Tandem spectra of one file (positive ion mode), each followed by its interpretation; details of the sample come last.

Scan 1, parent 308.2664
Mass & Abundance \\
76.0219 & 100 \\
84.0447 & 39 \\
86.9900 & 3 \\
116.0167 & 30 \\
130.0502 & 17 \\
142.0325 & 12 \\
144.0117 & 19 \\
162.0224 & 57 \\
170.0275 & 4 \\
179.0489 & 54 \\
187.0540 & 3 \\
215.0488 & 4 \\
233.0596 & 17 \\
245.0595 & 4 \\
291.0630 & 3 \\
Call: Best ion formula, uncertain: C20H35O2+. What was isolated is the M+1 isotope of that ion. Elutes at 123 s.

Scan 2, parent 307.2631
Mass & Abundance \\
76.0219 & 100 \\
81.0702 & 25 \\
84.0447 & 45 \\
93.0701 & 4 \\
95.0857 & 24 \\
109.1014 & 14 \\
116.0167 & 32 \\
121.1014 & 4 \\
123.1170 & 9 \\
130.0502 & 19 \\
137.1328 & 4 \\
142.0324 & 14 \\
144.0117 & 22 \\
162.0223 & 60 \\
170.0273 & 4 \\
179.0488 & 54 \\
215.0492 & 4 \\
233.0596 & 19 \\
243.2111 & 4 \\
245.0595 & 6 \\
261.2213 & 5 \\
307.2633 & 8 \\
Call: The ion is C20H35O2+. A better scan would help confirm this. Some main peaks are unassigned, so the spectrum may be mixed. Elutes at 123 s.

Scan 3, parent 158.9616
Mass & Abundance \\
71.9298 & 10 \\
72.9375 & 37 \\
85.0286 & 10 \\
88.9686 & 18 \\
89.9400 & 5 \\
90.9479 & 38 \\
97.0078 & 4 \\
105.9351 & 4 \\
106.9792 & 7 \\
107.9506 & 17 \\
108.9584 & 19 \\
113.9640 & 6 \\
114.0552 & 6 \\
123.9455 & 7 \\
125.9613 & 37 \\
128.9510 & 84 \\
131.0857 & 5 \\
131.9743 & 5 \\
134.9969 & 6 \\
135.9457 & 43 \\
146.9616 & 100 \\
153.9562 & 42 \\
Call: Reads as inorganic or metal-containing ion. Elutes at 127 s.

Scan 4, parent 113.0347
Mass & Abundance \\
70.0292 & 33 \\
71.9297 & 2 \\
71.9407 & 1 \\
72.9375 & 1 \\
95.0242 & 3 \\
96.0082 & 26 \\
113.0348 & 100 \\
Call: Likely Uracil, O=c1cc[nH]c(=O)[nH]1 (C4H4N2O2, [M+H]+). Elutes at 128 s.
Fragment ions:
  70.0292 C3H4NO+
  95.0242 C4H3N2O+
  96.0082 C4H2NO2+
  113.0348 C4H5N2O2+ precursor
Candidates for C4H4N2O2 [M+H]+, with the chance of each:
  Uracil, O=c1cc[nH]c(=O)[nH]1 (79%)
  not listed (21%)

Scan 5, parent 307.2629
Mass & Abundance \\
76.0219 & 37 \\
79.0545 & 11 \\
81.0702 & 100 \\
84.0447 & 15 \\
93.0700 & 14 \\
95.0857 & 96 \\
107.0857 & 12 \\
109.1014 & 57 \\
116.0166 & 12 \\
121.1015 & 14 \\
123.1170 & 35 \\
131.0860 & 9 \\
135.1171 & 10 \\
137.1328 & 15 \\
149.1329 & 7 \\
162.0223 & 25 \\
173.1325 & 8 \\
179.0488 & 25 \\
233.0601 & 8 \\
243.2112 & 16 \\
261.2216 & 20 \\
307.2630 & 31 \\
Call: Likely formula C20H34O2 ([M+H]+, ion C20H35O2+). Class: Fatty Acyls. Elutes at 133 s.
Fragment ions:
  79.0545 C6H7+
  81.0702 C6H9+
  93.0700 C7H9+
  95.0857 C7H11+
  107.0857 C8H11+
  109.1014 C8H13+
  121.1015 C9H13+
  123.1170 C9H15+
  131.0860 C10H11+
  135.1171 C10H15+
  137.1328 C10H17+
  149.1329 C11H17+
  243.2112 C18H27+
  261.2216 C18H29O+
  307.2630 C20H35O2+ precursor

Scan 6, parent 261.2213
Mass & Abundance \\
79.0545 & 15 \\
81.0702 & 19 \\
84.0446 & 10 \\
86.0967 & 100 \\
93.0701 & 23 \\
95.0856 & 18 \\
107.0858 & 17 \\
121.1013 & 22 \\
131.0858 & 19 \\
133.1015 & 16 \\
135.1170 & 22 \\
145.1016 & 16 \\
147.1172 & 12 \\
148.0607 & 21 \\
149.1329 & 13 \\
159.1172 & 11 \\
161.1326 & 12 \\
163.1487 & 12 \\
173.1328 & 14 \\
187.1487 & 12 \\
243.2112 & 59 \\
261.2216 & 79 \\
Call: Neutral losses: H2O to 243.2112. By mass alone: 173.1328 C13H17+, 163.1487 C12H19+, 161.1326 C12H17+, 159.1172 C12H15+, 149.1329 C11H17+, 147.1172 C11H15+, 145.1016 C11H13+, 135.1170 C10H15+, 133.1015 C10H13+, 131.0858 C10H11+, 121.1013 C9H13+, 107.0858 C8H11+, 95.0856 C7H11+, 93.0701 C7H9+, 81.0702 C6H9+, 79.0545 C6H7+. Elutes at 133 s.

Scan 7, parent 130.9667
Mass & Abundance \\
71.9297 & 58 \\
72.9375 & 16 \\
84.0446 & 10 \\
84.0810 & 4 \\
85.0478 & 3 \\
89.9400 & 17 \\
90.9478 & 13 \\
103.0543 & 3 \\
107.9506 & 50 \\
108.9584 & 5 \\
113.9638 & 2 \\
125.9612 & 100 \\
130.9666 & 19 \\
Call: Reads as inorganic or metal-containing ion. Elutes at 135 s.

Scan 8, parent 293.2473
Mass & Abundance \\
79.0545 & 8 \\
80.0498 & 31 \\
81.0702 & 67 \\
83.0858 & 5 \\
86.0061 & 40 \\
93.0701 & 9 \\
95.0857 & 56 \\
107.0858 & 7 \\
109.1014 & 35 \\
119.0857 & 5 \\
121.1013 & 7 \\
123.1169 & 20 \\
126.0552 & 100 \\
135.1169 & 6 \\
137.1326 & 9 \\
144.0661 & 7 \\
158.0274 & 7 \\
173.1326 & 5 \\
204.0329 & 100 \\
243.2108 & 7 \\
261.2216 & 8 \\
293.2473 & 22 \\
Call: The ion is C19H33O2+. Some main peaks are unassigned, so the spectrum may be mixed. Elutes at 138 s.

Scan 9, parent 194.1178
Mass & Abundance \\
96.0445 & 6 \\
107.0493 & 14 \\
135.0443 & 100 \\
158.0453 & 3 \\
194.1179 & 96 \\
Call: [M]+ of C11H16NO2; a weak lead is (4-carboxyphenyl)methyl-trimethylazanium, C[N+](C)(C)Cc1ccc(C(=O)O)cc1 or something close to it. Elutes at 141 s.
Fragment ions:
  96.0445 C5H6NO+
  107.0493 C7H7O+
  135.0443 C8H7O2+
  194.1179 C11H16NO2+ precursor
Candidates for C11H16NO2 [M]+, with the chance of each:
  (4-carboxyphenyl)methyl-trimethylazanium, C[N+](C)(C)Cc1ccc(C(=O)O)cc1 (33%)
  (3-carboxyphenyl)methyl-trimethylazanium, C[N+](C)(C)Cc1cccc(C(=O)O)c1 (6%)
  not listed (61%)

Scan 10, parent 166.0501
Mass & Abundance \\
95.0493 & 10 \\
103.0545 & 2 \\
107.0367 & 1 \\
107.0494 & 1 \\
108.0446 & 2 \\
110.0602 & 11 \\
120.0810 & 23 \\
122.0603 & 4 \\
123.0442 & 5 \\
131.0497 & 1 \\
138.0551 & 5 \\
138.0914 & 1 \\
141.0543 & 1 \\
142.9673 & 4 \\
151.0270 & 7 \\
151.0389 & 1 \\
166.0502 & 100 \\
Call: Likely formula C8H7NO3 ([M+H]+, ion C8H8NO3+). Elutes at 142 s.
Fragment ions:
  95.0493 C6H7O+
  107.0494 C7H7O+
  108.0446 C6H6NO+
  110.0602 C6H8NO+
  122.0603 C7H8NO+
  123.0442 C7H7O2+
  138.0551 C7H8NO2+
  151.0270 C7H5NO3+•
  166.0502 C8H8NO3+ precursor
Candidates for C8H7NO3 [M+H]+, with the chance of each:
  Coixol, COc1ccc2nc(O)oc2c1 (46%)
  5-methoxy-3H-1,3-benzoxazol-2-one, COc1ccc2oc(=O)[nH]c2c1 (11%)
  not listed (43%)

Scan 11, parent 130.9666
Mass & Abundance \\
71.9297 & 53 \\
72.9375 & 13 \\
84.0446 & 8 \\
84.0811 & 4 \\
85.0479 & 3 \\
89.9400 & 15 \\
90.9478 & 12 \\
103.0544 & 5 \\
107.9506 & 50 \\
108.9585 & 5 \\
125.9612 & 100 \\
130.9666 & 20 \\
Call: Reads as inorganic or metal-containing ion. Elutes at 145 s.

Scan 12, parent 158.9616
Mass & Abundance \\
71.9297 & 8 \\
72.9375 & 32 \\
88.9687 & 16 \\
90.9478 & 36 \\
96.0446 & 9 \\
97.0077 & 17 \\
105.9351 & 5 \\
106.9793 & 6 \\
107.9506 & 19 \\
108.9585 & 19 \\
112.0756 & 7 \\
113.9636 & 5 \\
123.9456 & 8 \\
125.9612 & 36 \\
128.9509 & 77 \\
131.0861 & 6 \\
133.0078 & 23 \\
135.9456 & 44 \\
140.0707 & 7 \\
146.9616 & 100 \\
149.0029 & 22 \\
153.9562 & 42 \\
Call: Reads as inorganic or metal-containing ion. Elutes at 146 s.

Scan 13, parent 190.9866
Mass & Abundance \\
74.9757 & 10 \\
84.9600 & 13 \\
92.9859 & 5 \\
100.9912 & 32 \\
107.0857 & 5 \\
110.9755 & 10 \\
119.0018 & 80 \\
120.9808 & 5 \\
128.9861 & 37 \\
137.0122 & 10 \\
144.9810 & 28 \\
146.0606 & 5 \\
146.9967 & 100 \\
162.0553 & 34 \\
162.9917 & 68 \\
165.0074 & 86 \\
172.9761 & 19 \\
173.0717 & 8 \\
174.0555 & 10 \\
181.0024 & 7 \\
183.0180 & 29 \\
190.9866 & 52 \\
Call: Reads as calcium adduct ion (CaC4H7O6+). Elutes at 149 s.

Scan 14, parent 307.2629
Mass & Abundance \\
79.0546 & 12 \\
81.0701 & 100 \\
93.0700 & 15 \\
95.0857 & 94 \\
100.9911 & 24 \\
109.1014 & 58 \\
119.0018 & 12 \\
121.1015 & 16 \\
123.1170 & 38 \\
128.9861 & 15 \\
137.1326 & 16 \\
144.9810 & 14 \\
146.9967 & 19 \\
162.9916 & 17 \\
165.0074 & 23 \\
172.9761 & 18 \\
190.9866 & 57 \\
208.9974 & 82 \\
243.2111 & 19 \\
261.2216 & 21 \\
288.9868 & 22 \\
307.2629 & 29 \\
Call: Tentatively the lipid FA 18:3 ethyl ester (C20H34O2, [M+H]+). Elutes at 152 s.
Fragment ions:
  79.0546 C6H7+
  81.0701 C6H9+
  93.0700 C7H9+
  95.0857 C7H11+
  109.1014 C8H13+
  121.1015 C9H13+
  123.1170 C9H15+
  137.1326 C10H17+
  243.2111 C18H27+
  261.2216 C18H29O+
  307.2629 C20H35O2+ precursor

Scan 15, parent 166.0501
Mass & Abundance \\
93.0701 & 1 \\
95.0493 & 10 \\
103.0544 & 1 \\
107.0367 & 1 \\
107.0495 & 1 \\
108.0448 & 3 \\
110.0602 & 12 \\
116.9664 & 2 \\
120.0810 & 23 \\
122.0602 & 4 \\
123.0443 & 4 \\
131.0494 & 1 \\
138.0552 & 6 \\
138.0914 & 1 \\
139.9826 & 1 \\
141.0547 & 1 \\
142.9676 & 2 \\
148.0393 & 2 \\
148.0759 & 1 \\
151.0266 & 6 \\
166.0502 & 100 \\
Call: Likely formula C8H7NO3 ([M+H]+, ion C8H8NO3+). Elutes at 153 s.
Fragment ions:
  95.0493 C6H7O+
  108.0448 C6H6NO+
  110.0602 C6H8NO+
  122.0602 C7H8NO+
  123.0443 C7H7O2+
  138.0552 C7H8NO2+
  148.0393 C8H6NO2+
  151.0266 C7H5NO3+•
  166.0502 C8H8NO3+ precursor
Candidates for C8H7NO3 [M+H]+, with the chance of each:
  Coixol, COc1ccc2nc(O)oc2c1 (45%)
  5-methoxy-3H-1,3-benzoxazol-2-one, COc1ccc2oc(=O)[nH]c2c1 (11%)
  not listed (44%)

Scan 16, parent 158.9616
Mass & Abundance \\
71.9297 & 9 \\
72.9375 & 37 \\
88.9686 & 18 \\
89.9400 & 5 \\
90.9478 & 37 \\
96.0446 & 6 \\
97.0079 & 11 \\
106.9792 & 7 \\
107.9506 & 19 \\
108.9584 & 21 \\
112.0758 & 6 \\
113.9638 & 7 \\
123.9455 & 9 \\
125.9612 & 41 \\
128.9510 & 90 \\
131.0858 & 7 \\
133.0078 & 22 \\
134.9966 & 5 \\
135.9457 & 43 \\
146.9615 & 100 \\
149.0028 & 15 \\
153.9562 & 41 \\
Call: Reads as inorganic or metal-containing ion. Elutes at 155 s.

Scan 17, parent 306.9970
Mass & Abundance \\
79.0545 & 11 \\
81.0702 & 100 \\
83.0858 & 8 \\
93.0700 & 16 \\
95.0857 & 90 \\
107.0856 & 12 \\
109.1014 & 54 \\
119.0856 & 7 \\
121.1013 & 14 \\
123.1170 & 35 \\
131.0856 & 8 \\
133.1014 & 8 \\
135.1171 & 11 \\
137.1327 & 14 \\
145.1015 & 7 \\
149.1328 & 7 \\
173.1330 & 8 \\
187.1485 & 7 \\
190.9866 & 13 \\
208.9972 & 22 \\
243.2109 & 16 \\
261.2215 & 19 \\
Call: Reads as calcium adduct ion (CaC8H11O10+). A better scan would help confirm this. Elutes at 157 s.

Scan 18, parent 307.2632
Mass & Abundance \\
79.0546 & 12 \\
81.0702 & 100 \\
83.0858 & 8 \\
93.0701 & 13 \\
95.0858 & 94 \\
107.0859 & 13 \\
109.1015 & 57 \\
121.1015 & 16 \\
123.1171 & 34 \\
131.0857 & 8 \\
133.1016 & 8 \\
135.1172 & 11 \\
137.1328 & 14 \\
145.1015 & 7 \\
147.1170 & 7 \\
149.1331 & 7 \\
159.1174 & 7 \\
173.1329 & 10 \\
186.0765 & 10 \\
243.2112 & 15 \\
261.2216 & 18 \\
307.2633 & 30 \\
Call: Likely formula C20H34O2 ([M+H]+, ion C20H35O2+). Elutes at 161 s.
Fragment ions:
  79.0546 C6H7+
  81.0702 C6H9+
  83.0858 C6H11+
  93.0701 C7H9+
  95.0858 C7H11+
  107.0859 C8H11+
  109.1015 C8H13+
  121.1015 C9H13+
  123.1171 C9H15+
  131.0857 C10H11+
  133.1016 C10H13+
  135.1172 C10H15+
  137.1328 C10H17+
  145.1015 C11H13+
  147.1170 C11H15+
  149.1331 C11H17+
  159.1174 C12H15+
  243.2112 C18H27+
  261.2216 C18H29O+
  307.2633 C20H35O2+ precursor

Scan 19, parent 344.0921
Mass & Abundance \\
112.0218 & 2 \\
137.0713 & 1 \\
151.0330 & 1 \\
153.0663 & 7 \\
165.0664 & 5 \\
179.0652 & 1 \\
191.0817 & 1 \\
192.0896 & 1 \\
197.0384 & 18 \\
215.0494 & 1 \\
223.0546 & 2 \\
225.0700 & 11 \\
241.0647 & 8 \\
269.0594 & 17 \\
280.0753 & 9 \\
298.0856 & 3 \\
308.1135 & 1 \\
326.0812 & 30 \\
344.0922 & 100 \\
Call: Likely formula C13H17N3O6S ([M+H]+, ion C13H18N3O6S+). Elutes at 161 s.
Fragment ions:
  112.0218 C5H6NS+
  137.0713 C7H9N2O+
  151.0330 C7H7N2S+
  153.0663 C7H9N2O2+
  165.0664 C8H9N2O2+
  191.0817 C10H11N2O2+
  197.0384 C8H9N2O2S+
  215.0494 C8H11N2O3S+
  223.0546 C10H11N2O2S+
  225.0700 C10H13N2O2S+
  241.0647 C10H13N2O3S+
  269.0594 C11H13N2O4S+
  280.0753 C12H14N3O3S+
  298.0856 C12H16N3O4S+
  326.0812 C13H16N3O5S+
  344.0922 C13H18N3O6S+ precursor

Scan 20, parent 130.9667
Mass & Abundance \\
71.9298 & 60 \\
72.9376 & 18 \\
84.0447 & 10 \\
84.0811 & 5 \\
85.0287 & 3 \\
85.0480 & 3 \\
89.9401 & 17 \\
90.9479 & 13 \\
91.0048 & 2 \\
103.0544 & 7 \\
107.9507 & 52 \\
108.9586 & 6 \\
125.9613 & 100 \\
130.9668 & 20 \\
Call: Reads as inorganic or metal-containing ion. Elutes at 164 s.

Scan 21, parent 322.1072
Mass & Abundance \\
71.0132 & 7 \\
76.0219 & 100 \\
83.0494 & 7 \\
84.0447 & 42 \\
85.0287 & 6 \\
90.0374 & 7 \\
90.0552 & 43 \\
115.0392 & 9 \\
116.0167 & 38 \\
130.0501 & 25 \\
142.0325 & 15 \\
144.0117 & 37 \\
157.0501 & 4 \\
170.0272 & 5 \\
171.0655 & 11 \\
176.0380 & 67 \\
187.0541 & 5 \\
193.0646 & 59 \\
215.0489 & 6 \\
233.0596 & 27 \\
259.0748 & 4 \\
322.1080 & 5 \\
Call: [M+H]+ of C11H19N3O6S; a weak lead is COC(=O)CNC(=O)C(CS)NC(=O)CCC(N)C(=O)O or something close to it. Elutes at 164 s.
Fragment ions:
  71.0132 C3H3O2+
  76.0219 C2H6NS+
  83.0494 C5H7O+
  84.0447 C4H6NO+
  85.0287 C4H5O2+
  90.0374 C3H8NS+
  90.0552 C3H8NO2+
  115.0392 C5H7O3+
  116.0167 C4H6NOS+
  130.0501 C5H8NO3+
  142.0325 C6H8NOS+
  144.0117 C5H6NO2S+
  157.0501 C7H9O4+
  170.0272 C7H8NO2S+
  171.0655 C8H11O4+
  176.0380 C6H10NO3S+
  187.0541 C7H11N2O2S+
  193.0646 C6H13N2O3S+
  215.0489 C8H11N2O3S+
  233.0596 C8H13N2O4S+
  322.1080 C11H20N3O6S+ precursor
Candidates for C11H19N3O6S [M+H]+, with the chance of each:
  COC(=O)CNC(=O)C(CS)NC(=O)CCC(N)C(=O)O (62%)
  not listed (38%)

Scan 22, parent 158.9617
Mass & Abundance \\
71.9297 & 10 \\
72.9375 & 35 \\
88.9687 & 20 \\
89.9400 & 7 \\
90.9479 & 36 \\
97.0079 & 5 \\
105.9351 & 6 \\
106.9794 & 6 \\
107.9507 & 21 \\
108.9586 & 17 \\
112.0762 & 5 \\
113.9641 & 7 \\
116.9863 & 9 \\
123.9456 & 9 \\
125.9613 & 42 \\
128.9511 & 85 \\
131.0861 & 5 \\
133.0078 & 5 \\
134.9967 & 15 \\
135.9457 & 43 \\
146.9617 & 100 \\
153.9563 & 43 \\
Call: Reads as inorganic or metal-containing ion. Elutes at 164 s.

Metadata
Source given for the study: Solanum lycopersicum
MS platform: Q Exactive
Study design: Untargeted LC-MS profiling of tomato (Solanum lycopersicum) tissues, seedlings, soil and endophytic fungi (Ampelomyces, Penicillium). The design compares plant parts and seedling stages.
Extract: methanol-water (1:1)
Method: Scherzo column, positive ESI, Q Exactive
Study: Tomato Endophyte Positive Mode
